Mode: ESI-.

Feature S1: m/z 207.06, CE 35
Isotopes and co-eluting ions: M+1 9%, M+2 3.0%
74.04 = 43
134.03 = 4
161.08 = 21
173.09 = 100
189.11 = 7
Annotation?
Best ion formula, uncertain: C10H11N2OS-. May be an in-source fragment. Eluted at 34.8 min.

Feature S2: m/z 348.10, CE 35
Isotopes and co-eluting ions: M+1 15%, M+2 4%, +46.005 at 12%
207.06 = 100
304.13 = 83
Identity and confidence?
[M-H]- of C16H19N3O4S; a weak lead is Ampicillin, CC1(C)SC2C(NC(=O)C(N)c3ccccc3)C(=O)N2C1C(=O)O or something close to it. This scan alone may not settle the call. Eluted at 34.8 min.
Structure candidates for C16H19N3O4S [M-H]-, most likely first: Ampicillin, CC1(C)SC2C(NC(=O)C(N)c3ccccc3)C(=O)N2C1C(=O)O: 0.68 | Penicillin T, CC1(C)SC2C(NC(=O)Cc3ccc(N)cc3)C(=O)N2C1C(=O)O: 0.03 | none of these: 0.29

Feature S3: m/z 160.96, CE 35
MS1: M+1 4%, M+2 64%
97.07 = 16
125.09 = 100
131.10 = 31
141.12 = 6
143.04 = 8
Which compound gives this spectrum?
Best ion formula, uncertain: C6H3Cl2O-. May be an in-source fragment. Eluted at 34.8 min.

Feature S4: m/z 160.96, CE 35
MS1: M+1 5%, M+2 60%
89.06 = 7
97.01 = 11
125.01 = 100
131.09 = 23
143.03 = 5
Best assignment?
Best ion formula, uncertain: C6H3Cl2O-. May be an in-source fragment. Eluted at 34.8 min.

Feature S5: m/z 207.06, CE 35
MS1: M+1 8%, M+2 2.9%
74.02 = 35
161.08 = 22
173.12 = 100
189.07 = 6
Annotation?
Best ion formula, uncertain: C10H11N2OS-. May be an in-source fragment. Eluted at 34.8 min.

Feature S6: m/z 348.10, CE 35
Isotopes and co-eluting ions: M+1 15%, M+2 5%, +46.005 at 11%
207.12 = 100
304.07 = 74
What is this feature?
Best ion formula, uncertain: C16H18N3O4S-. This scan alone may not settle the call. Eluted at 34.9 min.

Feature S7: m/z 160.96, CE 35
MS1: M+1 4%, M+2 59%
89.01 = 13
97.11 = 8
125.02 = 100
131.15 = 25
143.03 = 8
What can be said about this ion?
Best ion formula, uncertain: C6H3Cl2O-. May be an in-source fragment. Eluted at 34.9 min.

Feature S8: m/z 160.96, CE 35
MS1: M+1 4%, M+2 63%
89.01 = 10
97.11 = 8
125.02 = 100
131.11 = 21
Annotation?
Best ion formula, uncertain: C6H3Cl2O-. May be an in-source fragment. Eluted at 34.9 min.

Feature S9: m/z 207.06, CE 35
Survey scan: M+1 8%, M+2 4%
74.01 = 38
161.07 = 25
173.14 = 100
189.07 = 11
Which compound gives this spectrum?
Best ion formula, uncertain: C10H11N2OS-. May be an in-source fragment. Eluted at 34.9 min.

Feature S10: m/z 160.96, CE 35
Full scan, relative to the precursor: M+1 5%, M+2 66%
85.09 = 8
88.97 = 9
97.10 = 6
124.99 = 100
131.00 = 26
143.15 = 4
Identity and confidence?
Best ion formula, uncertain: C6H3Cl2O-. May be an in-source fragment. Eluted at 35.0 min.

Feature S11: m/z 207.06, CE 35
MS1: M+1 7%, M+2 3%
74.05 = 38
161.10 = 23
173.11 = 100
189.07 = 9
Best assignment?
Best ion formula, uncertain: C10H11N2OS-. May be an in-source fragment. Eluted at 35.0 min.

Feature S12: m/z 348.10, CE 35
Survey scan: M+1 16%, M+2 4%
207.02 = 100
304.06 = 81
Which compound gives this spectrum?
[M-H]- of C16H19N3O4S; probably Ampicillin, CC1(C)SC2C(NC(=O)C(N)c3ccccc3)C(=O)N2C1C(=O)O or a near isomer. This scan alone may not settle the call. Eluted at 35.0 min.
Structure candidates for C16H19N3O4S [M-H]-, most likely first: Ampicillin, CC1(C)SC2C(NC(=O)C(N)c3ccccc3)C(=O)N2C1C(=O)O: 0.16 | Penicillin T, CC1(C)SC2C(NC(=O)Cc3ccc(N)cc3)C(=O)N2C1C(=O)O: 0.03 | none of these: 0.81

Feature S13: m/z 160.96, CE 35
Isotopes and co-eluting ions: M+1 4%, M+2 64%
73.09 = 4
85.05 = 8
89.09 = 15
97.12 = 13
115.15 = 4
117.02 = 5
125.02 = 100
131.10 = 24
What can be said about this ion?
Best ion formula, uncertain: C6H3Cl2O-. May be an in-source fragment. Eluted at 35.0 min.

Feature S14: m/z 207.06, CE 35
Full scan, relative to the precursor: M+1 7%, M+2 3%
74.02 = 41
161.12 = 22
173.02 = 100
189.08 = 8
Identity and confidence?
Best ion formula, uncertain: C10H11N2OS-. May be an in-source fragment. Eluted at 35.0 min.

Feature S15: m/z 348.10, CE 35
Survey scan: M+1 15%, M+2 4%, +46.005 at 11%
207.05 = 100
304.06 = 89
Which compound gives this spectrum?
[M-H]- of C16H19N3O4S; a weak lead is Ampicillin, CC1(C)SC2C(NC(=O)C(N)c3ccccc3)C(=O)N2C1C(=O)O or something close to it. This scan alone may not settle the call. Eluted at 35.0 min.
Structure candidates for C16H19N3O4S [M-H]-, most likely first: Ampicillin, CC1(C)SC2C(NC(=O)C(N)c3ccccc3)C(=O)N2C1C(=O)O: 0.68 | Penicillin T, CC1(C)SC2C(NC(=O)Cc3ccc(N)cc3)C(=O)N2C1C(=O)O: 0.03 | none of these: 0.29

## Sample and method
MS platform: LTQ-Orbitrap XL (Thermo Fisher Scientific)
This injection: blank or medium control
Study: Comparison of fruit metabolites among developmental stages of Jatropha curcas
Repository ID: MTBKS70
